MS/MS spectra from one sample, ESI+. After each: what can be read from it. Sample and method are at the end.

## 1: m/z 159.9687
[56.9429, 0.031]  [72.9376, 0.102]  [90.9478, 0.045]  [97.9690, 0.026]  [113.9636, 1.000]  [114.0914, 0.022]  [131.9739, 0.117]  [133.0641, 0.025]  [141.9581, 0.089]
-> Reads as inorganic or metal-containing ion. tR 2.8 min.

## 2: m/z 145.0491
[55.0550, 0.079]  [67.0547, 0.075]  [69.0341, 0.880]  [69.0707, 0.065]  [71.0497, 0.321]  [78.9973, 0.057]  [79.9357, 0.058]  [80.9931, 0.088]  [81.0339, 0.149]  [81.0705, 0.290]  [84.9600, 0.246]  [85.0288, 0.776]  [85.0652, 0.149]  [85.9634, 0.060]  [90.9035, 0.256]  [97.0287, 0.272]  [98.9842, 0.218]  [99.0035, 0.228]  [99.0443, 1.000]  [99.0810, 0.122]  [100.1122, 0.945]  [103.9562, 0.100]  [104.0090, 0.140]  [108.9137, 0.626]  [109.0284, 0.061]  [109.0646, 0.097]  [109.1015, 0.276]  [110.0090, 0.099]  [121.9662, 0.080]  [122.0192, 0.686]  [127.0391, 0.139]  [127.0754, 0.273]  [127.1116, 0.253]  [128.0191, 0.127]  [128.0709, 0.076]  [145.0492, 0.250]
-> Ion formula C6H9O4+; adduct and structure open. tR 2.7 min.

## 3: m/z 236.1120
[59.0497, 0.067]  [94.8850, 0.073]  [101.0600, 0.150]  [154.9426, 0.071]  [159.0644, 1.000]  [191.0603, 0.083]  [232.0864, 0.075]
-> [M+NH4]+ of C9H14O6; probably triacetin, CC(=O)OCC(COC(C)=O)OC(C)=O or a near isomer. Class: Carboxylic acids and derivatives. tR 2.7 min.
Peak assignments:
- 59.0497 = C3H7O+ (C6H11NO5 lost)
- 101.0600 = C5H9O2+ (C4H9NO4 lost)
- 159.0644 = C7H11O4+ (C2H7NO2 lost)
Structure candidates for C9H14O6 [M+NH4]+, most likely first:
- triacetin, CC(=O)OCC(COC(C)=O)OC(C)=O: 0.40
- 1,1-diacetyloxypropan-2-yl acetate, CC(=O)OC(C)C(OC(C)=O)OC(C)=O: 0.06
- not listed: 0.54

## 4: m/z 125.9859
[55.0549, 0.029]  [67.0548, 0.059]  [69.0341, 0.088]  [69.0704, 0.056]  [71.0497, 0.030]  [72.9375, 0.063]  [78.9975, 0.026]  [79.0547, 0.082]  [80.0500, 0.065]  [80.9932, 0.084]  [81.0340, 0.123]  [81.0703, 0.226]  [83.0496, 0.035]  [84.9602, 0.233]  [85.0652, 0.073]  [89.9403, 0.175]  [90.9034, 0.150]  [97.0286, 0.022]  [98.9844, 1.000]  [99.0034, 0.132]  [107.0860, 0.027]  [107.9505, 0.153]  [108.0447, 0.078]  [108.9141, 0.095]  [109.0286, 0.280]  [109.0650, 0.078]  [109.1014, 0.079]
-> Not annotated. tR 2.8 min.

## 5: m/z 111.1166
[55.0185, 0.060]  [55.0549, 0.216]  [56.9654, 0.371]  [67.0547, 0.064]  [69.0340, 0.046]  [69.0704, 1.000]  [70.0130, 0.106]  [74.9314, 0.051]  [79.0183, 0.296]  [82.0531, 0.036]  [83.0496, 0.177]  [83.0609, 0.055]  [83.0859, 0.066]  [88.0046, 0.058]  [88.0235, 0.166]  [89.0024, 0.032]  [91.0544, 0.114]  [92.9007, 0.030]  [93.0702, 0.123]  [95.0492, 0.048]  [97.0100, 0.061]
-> Tentative composition C8H15+. This scan alone may not settle the call. tR 2.7 min.

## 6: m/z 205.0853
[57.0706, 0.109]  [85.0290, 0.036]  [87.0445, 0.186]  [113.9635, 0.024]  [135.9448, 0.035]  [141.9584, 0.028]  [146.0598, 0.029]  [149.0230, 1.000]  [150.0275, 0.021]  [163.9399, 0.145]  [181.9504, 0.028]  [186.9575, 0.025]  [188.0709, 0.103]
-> Ion formula C12H13O3+; adduct and structure open. This scan alone may not settle the call. tR 2.7 min.
Peak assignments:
- 57.0706 = C4H9+ (C8H4O3 lost)
- 87.0445 = C4H7O2+ (C8H6O lost)
- 149.0230 = C8H5O3+ (C4H8 lost)

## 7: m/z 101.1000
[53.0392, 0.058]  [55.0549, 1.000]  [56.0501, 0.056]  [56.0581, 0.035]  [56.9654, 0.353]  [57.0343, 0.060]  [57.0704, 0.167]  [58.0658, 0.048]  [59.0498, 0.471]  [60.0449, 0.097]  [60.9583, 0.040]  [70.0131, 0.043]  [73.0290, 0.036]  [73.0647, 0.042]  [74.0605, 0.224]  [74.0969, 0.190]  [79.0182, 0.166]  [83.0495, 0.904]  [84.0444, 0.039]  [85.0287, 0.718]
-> No confident match or formula. tR 2.7 min.

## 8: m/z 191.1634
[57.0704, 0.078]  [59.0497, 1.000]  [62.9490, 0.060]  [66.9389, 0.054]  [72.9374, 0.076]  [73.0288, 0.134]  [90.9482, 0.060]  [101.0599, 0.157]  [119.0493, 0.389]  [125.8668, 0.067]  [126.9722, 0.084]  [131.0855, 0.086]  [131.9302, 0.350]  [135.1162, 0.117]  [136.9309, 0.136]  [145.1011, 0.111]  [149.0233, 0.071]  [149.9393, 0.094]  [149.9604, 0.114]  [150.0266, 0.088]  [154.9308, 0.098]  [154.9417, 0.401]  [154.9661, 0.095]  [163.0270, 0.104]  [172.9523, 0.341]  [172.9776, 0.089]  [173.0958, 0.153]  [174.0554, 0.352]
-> Ion C10H23O3+, likely [M+H]+ of C10H22O3; structure open. Much of the strong signal is not assigned to this ion. tR 2.7 min.

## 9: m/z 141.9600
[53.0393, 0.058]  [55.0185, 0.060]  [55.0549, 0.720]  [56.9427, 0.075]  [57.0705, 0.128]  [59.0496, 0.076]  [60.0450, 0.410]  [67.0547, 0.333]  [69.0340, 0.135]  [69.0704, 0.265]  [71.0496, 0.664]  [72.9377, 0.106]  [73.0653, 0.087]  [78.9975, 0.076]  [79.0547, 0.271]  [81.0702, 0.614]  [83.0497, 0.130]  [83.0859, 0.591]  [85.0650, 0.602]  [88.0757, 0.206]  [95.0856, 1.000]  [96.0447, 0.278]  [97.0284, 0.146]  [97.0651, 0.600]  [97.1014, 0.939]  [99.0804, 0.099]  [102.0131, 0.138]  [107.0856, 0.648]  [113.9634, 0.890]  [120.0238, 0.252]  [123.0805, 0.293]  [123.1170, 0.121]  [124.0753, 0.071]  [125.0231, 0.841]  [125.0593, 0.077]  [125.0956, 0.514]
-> No annotation. tR 2.8 min.

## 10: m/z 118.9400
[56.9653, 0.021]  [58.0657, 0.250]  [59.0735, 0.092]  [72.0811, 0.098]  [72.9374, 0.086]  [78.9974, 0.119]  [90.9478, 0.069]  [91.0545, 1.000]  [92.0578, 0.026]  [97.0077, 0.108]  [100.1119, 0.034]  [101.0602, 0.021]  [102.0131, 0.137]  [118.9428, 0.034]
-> No confident match or formula. tR 2.8 min.

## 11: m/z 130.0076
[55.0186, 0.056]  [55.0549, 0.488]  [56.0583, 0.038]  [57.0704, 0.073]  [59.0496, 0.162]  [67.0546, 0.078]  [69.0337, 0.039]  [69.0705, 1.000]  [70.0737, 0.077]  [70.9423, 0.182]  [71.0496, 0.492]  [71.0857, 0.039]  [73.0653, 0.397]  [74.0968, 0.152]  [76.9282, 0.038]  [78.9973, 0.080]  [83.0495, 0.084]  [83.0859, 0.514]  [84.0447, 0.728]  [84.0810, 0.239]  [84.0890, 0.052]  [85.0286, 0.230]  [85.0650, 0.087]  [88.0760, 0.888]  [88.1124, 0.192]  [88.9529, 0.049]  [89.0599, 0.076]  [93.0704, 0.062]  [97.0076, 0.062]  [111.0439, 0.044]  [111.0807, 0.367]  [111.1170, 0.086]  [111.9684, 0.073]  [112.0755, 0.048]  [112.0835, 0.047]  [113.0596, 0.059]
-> Fragments with one fitting formula: 85.0286 C4H5O2+, 55.0186 C3H3O+. tR 2.8 min.

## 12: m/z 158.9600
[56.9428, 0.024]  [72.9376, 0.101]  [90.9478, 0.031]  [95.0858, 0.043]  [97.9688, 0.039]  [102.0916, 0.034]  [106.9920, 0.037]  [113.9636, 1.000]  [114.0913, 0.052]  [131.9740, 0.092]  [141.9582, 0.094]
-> Reads as inorganic or metal-containing ion. tR 2.9 min.

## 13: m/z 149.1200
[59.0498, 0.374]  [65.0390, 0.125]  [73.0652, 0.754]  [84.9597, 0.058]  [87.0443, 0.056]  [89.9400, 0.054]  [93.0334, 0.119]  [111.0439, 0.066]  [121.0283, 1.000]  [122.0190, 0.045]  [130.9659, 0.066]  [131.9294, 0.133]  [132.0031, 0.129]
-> No annotation. tR 2.7 min.

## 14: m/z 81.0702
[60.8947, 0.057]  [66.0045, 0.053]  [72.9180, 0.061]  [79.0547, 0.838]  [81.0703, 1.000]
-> Ion formula C6H9+; adduct and structure open. This scan alone may not settle the call. tR 2.8 min.

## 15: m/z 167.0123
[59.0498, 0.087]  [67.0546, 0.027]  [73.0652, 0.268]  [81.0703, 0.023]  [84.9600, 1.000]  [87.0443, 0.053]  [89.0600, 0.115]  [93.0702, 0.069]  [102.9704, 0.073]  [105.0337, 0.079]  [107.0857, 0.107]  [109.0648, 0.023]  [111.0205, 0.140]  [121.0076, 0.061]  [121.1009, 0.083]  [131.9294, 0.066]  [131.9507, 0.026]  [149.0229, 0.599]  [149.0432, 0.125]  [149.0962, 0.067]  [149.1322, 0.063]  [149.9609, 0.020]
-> Fragments with one fitting formula: 87.0443 C4H7O2+, 59.0498 C3H7O+. tR 2.9 min.

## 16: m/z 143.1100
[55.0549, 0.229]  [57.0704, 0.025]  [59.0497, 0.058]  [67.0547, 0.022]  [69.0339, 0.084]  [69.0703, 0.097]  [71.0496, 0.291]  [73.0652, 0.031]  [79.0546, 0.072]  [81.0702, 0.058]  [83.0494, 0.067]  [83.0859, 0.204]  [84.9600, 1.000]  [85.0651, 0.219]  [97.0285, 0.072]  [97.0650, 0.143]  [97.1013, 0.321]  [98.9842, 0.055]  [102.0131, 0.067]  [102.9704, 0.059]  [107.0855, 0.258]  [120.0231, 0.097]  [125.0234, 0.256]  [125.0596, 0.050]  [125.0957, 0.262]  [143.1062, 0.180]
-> Not annotated. tR 2.8 min.

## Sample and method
Organisms in the study include: Bacteria, Fungi
MS platform: Q Exactive Plus
Preparation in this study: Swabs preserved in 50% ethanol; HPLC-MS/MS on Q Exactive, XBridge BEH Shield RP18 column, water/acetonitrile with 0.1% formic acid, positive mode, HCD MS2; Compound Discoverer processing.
Material: building material coupon swab
Setting: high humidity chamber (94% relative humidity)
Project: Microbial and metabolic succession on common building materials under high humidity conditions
